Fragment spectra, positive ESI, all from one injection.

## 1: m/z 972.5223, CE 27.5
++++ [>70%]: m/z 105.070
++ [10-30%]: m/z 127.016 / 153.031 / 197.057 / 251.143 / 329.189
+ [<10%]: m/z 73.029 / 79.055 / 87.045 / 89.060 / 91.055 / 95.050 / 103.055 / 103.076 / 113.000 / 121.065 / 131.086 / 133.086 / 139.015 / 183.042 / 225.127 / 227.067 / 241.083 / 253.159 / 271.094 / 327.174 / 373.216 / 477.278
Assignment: Fragments with one fitting formula: 133.086 C6H13O3+, 131.086 C10H11+, 105.070 C8H9+, 103.055 C8H7+, 89.060 C4H9O2+, 79.055 C6H7+. No formula scored well. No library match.

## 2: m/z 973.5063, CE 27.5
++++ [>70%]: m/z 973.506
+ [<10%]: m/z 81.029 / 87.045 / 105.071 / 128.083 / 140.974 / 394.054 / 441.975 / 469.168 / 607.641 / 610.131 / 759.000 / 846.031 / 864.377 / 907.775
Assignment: Fragments with one fitting formula: 105.071 C8H9+, 87.045 C4H7O2+. No formula scored well. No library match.

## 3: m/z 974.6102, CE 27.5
++++ [>70%]: m/z 89.060 [C4H9O2+] / 103.076 [C5H11O2+]
+++ [30-70%]: m/z 87.045 [C4H7O2+] / 133.086 [C6H13O3+] / 147.102 [C7H15O3+]
++ [10-30%]: m/z 117.091 [C6H13O2+] / 177.112 [C8H17O4+]
+ [<10%]: m/z 69.034 / 70.066 / 71.050 / 73.029 [C3H5O2+] / 73.065 [C4H9O+] / 84.081 / 86.097 / 107.071 / 113.060 / 115.076 / 129.102 / 131.070 [C6H11O3+] / 159.102 / 161.118 / 167.071 / 175.097 [C8H15O4+] / 191.128 / 221.139 / 283.175 / 957.565 / 974.618 [precursor]
Assignment: Likely formula C43H88O22 ([M+NH4]+, ion C43H92NO22+).
Structure candidates for C43H88O22 [M+NH4]+, most likely first: COCCOCCOCCOCCOCCOCCOCCOCCOCCOCCOCCOCCOCCOCCOCCOCCOCCOCCOCCOCCOCCO, p=44%; other, p=56%

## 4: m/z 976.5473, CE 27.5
++++ [>70%]: m/z 85.029 [C4H5O2+]
+++ [30-70%]: m/z 97.029 [C5H5O2+] / 145.050 [C6H9O4+] / 163.060 [C6H11O5+]
++ [10-30%]: m/z 69.034 [C4H5O+] / 127.039 [C6H7O3+] / 191.179 [C14H23+] / 325.113 [C12H21O10+] / 455.352 [C30H47O3+]
+ [<10%]: m/z 81.034 [C5H5O+] / 91.040 [C3H7O3+] / 95.086 [C7H11+] / 99.044 [C5H7O2+] / 107.086 [C8H11+] / 109.029 [C6H5O2+] / 109.102 [C8H13+] / 119.086 [C9H11+] / 121.102 [C9H13+] / 133.101 [C10H13+] / 145.101 [C11H13+] / 147.117 [C11H15+] / 159.117 [C12H15+] / 187.148 [C14H19+] / 189.164 [C14H21+] / 201.164 [C15H21+] / 247.170 [C16H23O2+] / 409.347 [C29H45O+] / 437.341 [C30H45O2+]
Assignment: Tentatively CC1(C)CCC2(C(=O)O)CCC3(C)C(=CCC4C5(C)CCC(OC6OC(CO)C(O)C(OC7OC(CO)C(O)C(O)C7O)C6OC6OC(CO)C(O)C(O)C6O)C(C)(CO)C5CCC43C)C2C1 or a related isomer (C48H78O19, [M+NH4]+). Class: Prenol lipids.

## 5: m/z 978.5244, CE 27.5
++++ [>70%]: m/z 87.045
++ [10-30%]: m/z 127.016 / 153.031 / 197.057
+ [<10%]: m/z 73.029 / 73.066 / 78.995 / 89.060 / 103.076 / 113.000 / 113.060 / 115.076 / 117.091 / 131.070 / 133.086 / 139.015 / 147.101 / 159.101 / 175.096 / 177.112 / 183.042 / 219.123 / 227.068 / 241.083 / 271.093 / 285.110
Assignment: Fragments with one fitting formula: 133.086 C6H13O3+, 89.060 C4H9O2+, 87.045 C4H7O2+. No formula scored well. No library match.

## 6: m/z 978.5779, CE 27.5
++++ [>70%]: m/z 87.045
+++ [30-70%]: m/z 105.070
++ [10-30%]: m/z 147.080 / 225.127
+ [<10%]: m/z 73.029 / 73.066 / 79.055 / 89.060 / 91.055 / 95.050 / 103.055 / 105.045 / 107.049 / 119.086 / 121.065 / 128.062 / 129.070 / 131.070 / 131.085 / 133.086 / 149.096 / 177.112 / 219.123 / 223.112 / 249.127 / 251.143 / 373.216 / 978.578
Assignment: Fragments with one fitting formula: 121.065 C8H9O+, 105.070 C8H9+, 91.055 C7H7+, 89.060 C4H9O2+, 87.045 C4H7O2+. No formula scored well. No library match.

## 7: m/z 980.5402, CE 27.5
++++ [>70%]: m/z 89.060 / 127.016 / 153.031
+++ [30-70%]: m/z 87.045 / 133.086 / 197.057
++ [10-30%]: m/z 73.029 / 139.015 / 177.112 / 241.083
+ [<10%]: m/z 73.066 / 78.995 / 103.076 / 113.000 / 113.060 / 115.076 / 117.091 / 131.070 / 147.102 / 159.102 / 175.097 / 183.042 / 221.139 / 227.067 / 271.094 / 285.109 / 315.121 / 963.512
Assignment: Fragments with one fitting formula: 133.086 C6H13O3+, 131.070 C6H11O3+, 117.091 C6H13O2+, 103.076 C5H11O2+, 89.060 C4H9O2+, 87.045 C4H7O2+. No formula scored well. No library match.

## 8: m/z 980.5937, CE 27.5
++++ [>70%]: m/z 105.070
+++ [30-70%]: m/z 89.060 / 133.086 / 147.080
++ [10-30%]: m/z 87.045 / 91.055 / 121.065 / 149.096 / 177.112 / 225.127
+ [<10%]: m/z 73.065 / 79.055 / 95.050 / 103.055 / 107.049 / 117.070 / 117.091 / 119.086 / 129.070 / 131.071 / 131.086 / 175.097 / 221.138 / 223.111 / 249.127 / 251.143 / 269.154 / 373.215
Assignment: Fragments with one fitting formula: 149.096 C10H13O+, 133.086 C6H13O3+, 131.086 C10H11+, 121.065 C8H9O+, 119.086 C9H11+, 105.070 C8H9+, 103.055 C8H7+, 91.055 C7H7+, 89.060 C4H9O2+, 87.045 C4H7O2+, 79.055 C6H7+. No formula scored well. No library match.

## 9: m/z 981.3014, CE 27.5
++++ [>70%]: m/z 91.055 [C7H7+] / 119.049 [C8H7O+] / 147.044 [C9H7O2+] / 175.039 [C10H7O3+] / 205.049 [C11H9O4+] / 207.065 [C11H11O4+]
+++ [30-70%]: m/z 603.149 [C32H27O12+] / 663.169 [C34H31O14+]
++ [10-30%]: m/z 105.034 [C7H5O+] / 177.055 [C10H9O3+] / 279.065 [C17H11O4+] / 291.065 [C18H11O4+] / 297.076 [C17H13O5+] / 309.075 [C18H13O5+] / 321.075 / 441.117 [C23H21O9+] / 443.114 [C26H19O7+] / 473.122 [C27H21O8+] / 501.119 [C28H21O9+] / 543.128 [C30H23O10+] / 585.138 [C32H25O11+]
+ [<10%]: m/z 133.028 [C8H5O2+] / 145.028 [C9H5O2+] / 157.039 / 293.079 / 333.075 / 363.086 [C21H15O6+] / 645.158
Assignment: Likely formula C48H52O22 ([M+H]+, ion C48H53O22+).

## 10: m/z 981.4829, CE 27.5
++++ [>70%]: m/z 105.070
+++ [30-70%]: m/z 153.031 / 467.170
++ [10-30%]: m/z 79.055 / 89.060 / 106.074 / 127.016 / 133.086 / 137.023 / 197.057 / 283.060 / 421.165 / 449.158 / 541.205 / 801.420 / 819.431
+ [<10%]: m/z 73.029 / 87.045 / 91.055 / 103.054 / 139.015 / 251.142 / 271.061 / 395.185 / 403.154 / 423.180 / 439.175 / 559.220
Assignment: Neutral losses: C6H10O5 to 819.431, C6H12O6 to 801.420. Fragments with one fitting formula: 133.086 C6H13O3+, 105.070 C8H9+, 103.054 C8H7+, 91.055 C7H7+, 89.060 C4H9O2+, 87.045 C4H7O2+, 79.055 C6H7+, 73.029 C3H5O2+. No formula scored well. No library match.

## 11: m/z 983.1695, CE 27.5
++++ [>70%]: m/z 503.079 [C21H20NaO13+]
+++ [30-70%]: m/z 327.047 [C15H12NaO7+]
+ [<10%]: m/z 163.039 / 169.013 / 199.021 [C6H8NaO6+] / 227.004 / 287.055 / 305.066 / 345.047 / 477.032 / 504.083 / 613.080 / 631.092 / 649.102 [C26H26NaO18+]
Assignment: Ion formula probably C42H40NaO26+.

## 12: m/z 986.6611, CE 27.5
++++ [>70%]: m/z 89.060 [C4H9O2+] / 133.086 [C6H13O3+]
+++ [30-70%]: m/z 87.045 [C4H7O2+]
++ [10-30%]: m/z 71.086 [C5H11+] / 85.102 [C6H13+] / 91.055 [C7H7+] / 121.065 [C8H9O+] / 131.070 [C6H11O3+] / 147.044 [C9H7O2+] / 175.096 [C8H15O4+] / 177.112 [C8H17O4+] / 247.205 [C17H27O+] / 291.231 [C19H31O2+] / 335.257 [C21H35O3+]
+ [<10%]: m/z 81.070 [C6H9+] / 93.071 [C7H9+] / 95.049 [C6H7O+] / 95.086 [C7H11+] / 105.070 [C8H9+] / 107.049 [C7H7O+] / 147.080 [C10H11O+] / 149.096 [C10H13O+] / 221.137 / 273.221 [C19H29O+] / 511.236 / 771.448 / 789.458 / 986.653 [precursor]
Assignment: [M+NH4]+ of C49H92O18; best candidate, uncertain: CCCCCCCCCc1ccc(OCCOCCOCCOCCOCCOCCOCCOCCOCCOCCOCCOCCOCCOCCOCCOCCOCCO)cc1.
Structure candidates for C49H92O18 [M+NH4]+, most likely first: CCCCCCCCCc1ccc(OCCOCCOCCOCCOCCOCCOCCOCCOCCOCCOCCOCCOCCOCCOCCOCCOCCO)cc1, p=58%; other, p=42%

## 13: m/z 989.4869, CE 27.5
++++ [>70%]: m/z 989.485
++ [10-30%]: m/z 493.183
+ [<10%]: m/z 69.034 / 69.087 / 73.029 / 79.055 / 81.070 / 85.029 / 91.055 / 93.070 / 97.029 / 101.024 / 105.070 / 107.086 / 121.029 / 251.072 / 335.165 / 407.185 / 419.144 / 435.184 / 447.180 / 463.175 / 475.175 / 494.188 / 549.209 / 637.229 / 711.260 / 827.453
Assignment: Fragments with one fitting formula: 93.070 C7H9+, 81.070 C6H9+. No formula scored well. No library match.

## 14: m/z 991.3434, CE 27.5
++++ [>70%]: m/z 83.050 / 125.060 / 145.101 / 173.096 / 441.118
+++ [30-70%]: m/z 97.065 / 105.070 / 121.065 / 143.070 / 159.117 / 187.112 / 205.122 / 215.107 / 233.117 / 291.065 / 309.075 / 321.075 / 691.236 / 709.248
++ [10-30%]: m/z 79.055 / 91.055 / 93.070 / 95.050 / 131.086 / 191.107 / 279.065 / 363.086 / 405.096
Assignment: Fragments with one fitting formula: 159.117 C12H15+, 145.101 C11H13+, 143.070 C7H11O3+, 131.086 C10H11+, 125.060 C7H9O2+, 121.065 C8H9O+, 105.070 C8H9+, 97.065 C6H9O+, 95.050 C6H7O+, 93.070 C7H9+, 91.055 C7H7+, 83.050 C5H7O+, 79.055 C6H7+. No formula scored well. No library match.

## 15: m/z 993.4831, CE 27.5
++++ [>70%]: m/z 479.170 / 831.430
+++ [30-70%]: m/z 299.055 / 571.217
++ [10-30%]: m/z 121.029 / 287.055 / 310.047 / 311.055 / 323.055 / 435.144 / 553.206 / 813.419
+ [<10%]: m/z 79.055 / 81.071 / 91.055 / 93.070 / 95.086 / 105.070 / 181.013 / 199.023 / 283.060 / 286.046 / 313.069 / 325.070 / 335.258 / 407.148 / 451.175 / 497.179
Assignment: Neutral losses: C6H10O5 to 831.430, C6H12O6 to 813.419. Fragments with one fitting formula: 95.086 C7H11+, 93.070 C7H9+, 81.071 C6H9+, 79.055 C6H7+. No formula scored well. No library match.

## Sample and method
Study organism: Scutellaria barbata
Mass spectrometer: Q Exactive
Data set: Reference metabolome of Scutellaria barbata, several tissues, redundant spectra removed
